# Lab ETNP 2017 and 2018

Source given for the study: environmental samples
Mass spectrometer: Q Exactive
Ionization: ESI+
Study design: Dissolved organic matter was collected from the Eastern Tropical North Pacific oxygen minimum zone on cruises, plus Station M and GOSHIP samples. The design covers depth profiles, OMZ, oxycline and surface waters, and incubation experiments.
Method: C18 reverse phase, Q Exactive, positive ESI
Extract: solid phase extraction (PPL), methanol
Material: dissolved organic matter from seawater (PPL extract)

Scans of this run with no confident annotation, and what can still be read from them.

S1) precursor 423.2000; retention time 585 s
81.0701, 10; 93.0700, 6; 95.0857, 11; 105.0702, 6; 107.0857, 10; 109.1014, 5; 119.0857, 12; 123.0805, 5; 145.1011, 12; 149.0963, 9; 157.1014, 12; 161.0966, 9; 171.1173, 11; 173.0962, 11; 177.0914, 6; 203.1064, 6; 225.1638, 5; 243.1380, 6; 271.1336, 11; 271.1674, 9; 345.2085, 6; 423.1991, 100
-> Losses from the precursor: C6H12O6 to 243.1380. Tentatively (AA-BD)2 cylic, O=C1CCCCC(=O)OCCCCOC(=O)CCCCC(=O)OCCCCO1 or a related isomer (C20H32O8, [M+Na]+). This ion alone may not settle the call. Confidence 0.64.

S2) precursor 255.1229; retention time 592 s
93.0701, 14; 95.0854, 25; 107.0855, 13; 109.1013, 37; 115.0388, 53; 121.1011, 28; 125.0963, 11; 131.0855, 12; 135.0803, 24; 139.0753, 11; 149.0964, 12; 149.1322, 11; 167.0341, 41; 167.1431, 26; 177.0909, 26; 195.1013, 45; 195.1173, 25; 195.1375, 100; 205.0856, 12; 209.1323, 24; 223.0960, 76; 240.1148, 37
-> Losses from the precursor: CH4O to 223.0960, C2H4O2 to 195.1013, C6H10O5 to 93.0701. Ion C13H19O5+, likely [M+H]+ of C13H18O5; structure open. Confidence 0.84.

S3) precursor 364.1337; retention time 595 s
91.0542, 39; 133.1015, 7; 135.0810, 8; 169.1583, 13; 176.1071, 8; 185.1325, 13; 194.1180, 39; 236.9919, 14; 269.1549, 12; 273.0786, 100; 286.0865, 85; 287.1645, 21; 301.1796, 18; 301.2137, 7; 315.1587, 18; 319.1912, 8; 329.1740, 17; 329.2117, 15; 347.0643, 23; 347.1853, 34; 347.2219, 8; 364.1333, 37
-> Losses from the precursor: C6H6 to 286.0865. Small ions: 135.0810 C9H11O+, 133.1015 C10H13+, 91.0542 C7H7+. Possible markers: 91.0542 (benzyl or tropylium).

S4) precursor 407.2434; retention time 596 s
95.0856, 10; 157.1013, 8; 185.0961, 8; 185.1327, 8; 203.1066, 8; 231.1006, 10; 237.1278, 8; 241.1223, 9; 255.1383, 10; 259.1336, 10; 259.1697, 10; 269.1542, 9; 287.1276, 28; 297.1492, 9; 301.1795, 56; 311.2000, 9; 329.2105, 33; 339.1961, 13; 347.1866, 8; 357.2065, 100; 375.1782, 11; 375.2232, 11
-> Ion C23H35O6+, likely [M+H]+ of C23H34O6; structure open. Confidence 0.86.

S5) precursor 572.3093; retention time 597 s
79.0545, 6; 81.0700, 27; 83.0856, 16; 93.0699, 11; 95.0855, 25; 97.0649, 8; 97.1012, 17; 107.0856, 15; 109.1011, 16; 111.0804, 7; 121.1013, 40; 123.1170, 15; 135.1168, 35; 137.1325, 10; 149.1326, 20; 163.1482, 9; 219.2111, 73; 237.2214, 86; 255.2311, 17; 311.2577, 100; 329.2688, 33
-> Likely the lipid SQMG 16:1 (C25H46O11S, [M+NH4]+). Confidence 0.79.

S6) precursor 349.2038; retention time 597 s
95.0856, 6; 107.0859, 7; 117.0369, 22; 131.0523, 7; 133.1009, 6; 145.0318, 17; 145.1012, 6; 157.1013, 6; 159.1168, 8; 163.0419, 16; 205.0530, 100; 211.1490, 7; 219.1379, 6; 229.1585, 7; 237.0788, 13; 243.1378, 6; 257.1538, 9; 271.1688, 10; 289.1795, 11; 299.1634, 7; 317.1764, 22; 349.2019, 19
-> Likely calcium adduct ion: CaC17H31N3O2+. Confidence 0.52.

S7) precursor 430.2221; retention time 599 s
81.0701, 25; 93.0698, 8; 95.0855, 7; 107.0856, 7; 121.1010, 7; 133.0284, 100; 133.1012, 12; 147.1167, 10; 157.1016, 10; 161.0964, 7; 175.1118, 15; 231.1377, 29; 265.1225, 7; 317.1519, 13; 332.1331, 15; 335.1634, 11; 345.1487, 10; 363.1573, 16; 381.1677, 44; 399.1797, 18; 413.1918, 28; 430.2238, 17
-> Losses from the precursor: CH5N to 399.1797. Ion formula probably C24H32NO6+. Confidence 0.82.

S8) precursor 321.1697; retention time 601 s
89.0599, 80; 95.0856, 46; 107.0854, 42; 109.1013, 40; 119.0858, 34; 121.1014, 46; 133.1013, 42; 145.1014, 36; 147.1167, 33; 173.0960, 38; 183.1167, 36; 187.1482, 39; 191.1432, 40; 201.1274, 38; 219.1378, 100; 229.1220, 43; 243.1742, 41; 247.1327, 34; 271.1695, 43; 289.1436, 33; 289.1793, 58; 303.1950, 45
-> Losses from the precursor: CH4O to 289.1436. Ion C18H25O5+, likely [M+H]+ of C18H24O5; structure open. Confidence 0.77.

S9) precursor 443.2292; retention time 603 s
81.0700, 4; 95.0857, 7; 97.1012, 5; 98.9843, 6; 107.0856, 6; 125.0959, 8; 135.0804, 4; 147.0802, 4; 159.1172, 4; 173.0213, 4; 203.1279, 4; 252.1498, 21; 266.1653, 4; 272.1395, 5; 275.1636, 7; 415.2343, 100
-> Losses from the precursor: CO to 415.2343. Ion formula probably C23H31N4O5+. Confidence 0.83.

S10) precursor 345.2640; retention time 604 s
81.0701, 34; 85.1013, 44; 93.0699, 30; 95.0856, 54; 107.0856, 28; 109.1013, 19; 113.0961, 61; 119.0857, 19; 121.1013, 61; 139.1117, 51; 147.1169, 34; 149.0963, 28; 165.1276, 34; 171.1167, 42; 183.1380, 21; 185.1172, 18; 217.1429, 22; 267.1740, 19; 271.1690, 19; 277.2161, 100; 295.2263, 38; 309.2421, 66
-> Losses from the precursor: 2 H2O to 309.2421. A weak lead: FA 18:1;O3 methyl ester, C19H36O5, [M+H]+. Confidence 0.53.

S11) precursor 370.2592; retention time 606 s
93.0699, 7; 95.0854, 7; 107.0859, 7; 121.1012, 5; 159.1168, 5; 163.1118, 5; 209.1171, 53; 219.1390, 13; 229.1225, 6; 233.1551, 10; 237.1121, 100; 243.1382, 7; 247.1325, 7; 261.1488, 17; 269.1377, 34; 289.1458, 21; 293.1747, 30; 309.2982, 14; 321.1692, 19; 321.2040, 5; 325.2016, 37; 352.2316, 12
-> Losses from the precursor: C2H7N to 325.2016. Ion formula probably C20H36NO5+. This scan alone may not settle the call.

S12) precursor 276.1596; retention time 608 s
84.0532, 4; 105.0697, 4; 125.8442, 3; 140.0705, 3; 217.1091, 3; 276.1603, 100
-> Ion C16H22NO3+, likely [M+H]+ of C16H21NO3; structure open. Confidence 0.79.

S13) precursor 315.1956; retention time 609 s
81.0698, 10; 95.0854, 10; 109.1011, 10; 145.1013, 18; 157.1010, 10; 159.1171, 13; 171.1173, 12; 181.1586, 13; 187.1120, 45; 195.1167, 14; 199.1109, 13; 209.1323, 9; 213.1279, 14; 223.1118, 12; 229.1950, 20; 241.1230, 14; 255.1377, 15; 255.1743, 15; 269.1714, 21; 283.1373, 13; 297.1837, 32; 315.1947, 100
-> Losses from the precursor: C2H4O2 to 255.1743, C3H2O3 to 229.1950. Main product ions: 297.1837 C20H25O2+, 229.1950 C17H25+, 187.1120 C13H15O+. Tentatively CC(C)c1ccc2c(c1)C(=O)CC1C(C)(C(=O)O)CCCC21C or a related isomer (C20H26O3, [M+H]+). Confidence 0.53.
Chance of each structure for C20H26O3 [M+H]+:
  CC(C)c1ccc2c(c1)C(=O)CC1C(C)(C(=O)O)CCCC21C: 0.14
  none of these: 0.86

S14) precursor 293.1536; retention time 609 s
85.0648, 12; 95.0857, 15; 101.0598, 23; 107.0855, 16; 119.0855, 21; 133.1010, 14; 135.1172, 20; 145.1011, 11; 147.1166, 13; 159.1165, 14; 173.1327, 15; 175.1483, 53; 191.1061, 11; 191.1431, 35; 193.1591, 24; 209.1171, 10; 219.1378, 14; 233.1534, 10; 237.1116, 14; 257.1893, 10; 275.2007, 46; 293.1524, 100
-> Ion formula probably C20H21O2+. This ion alone may not settle the call. Confidence 0.82.

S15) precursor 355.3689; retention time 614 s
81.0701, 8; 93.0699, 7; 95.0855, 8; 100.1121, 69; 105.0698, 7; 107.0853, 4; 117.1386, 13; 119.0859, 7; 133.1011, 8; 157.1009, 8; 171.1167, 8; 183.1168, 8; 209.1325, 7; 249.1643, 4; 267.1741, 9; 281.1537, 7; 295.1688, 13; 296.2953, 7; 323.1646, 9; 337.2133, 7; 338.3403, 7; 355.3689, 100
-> Losses from the precursor: C3H9N to 296.2953. Tentatively N-(6-aminohexyl)hexadecanamide, CCCCCCCCCCCCCCCC(=O)NCCCCCCN or a related isomer (C22H46N2O, [M+H]+). Confidence 0.52.
Chance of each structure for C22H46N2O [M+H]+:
  N-(6-aminohexyl)hexadecanamide, CCCCCCCCCCCCCCCC(=O)NCCCCCCN: 0.23
  none of these: 0.77

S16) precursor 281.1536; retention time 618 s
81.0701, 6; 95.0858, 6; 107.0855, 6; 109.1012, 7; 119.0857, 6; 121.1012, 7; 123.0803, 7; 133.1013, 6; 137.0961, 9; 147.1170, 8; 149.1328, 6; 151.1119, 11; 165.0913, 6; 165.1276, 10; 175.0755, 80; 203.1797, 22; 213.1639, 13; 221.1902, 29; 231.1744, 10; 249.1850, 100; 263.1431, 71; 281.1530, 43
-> Losses from the precursor: H2O to 263.1431. Main product ions: 263.1431 C19H19O+, 175.0755 C11H11O2+, 151.1119 C10H15O+. Ion C19H21O2+, likely [M+H]+ of C19H20O2; structure open. Confidence 0.82.

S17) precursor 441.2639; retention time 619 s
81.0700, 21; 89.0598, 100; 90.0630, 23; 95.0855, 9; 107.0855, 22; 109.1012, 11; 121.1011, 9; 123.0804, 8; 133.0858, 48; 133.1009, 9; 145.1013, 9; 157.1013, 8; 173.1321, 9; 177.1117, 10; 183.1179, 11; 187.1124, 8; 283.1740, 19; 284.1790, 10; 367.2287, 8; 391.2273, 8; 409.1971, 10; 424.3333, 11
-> Ion formula probably C27H37O5+. Confidence 0.81.

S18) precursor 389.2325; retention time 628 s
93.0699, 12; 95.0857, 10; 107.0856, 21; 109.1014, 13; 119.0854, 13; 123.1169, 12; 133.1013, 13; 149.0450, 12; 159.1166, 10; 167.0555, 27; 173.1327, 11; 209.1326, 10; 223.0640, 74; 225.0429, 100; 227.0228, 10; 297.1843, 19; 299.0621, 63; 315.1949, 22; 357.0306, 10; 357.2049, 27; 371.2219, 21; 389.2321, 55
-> Losses from the precursor: H2O to 371.2219, CH4O to 357.2049. Ion formula probably C23H33O5+.

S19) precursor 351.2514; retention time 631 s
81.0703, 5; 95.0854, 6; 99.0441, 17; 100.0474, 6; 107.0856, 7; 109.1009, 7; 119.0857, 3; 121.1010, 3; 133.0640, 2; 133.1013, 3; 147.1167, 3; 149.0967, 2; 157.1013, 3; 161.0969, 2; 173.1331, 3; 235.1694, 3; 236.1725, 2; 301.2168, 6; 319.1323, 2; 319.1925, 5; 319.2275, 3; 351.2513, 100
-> Ion formula probably C21H35O4+. This scan alone may not settle the call. Confidence 0.84.
Chance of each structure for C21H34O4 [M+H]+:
  Pregnanetriolone, CC(O)C1(O)CCC2C3CCC4CC(O)CCC4(C)C3C(=O)CC21C: 0.11
  COC1(C(C)C)C=C2C(=O)CC3C(C)(C)C(O)CCC3(C)C2CC1O: 0.04
  COC12CCC3C(CCC4C(C)(C(=O)O)CCCC34C)(CC1(C)O)C2: 0.03
  none of these: 0.82

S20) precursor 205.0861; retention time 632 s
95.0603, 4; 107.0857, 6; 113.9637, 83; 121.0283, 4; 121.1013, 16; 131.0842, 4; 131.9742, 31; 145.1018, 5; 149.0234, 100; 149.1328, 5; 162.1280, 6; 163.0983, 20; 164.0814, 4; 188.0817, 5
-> Losses from the precursor: C4H8 to 149.0234. Fragment formulas: 149.0234 C8H5O3+, 121.1013 C9H13+, 107.0857 C8H11+. Likely Monobutyl phthalate, CCCCOC(=O)c1ccccc1C(=O)O (C12H14O4, [M+H-H2O]+).

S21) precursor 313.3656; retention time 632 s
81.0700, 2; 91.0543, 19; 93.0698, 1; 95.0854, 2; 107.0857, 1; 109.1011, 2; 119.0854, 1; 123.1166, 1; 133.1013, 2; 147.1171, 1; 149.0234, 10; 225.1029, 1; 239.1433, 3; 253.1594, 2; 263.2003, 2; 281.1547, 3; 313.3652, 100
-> Small ions: 109.1011 C8H13+, 107.0857 C8H11+, 95.0854 C7H11+, 93.0698 C7H9+, 91.0543 C7H7+, 81.0700 C6H9+. Possible markers: 91.0543 (benzyl or tropylium).

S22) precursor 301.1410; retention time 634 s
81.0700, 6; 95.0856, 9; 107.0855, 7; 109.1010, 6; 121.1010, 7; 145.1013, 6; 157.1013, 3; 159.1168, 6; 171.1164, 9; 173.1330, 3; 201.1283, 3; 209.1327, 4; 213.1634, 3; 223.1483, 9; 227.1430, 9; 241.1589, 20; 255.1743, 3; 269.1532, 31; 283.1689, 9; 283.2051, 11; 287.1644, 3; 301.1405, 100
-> Ion C16H22NaO4+, likely [M+Na]+ of C16H22O4; structure open.
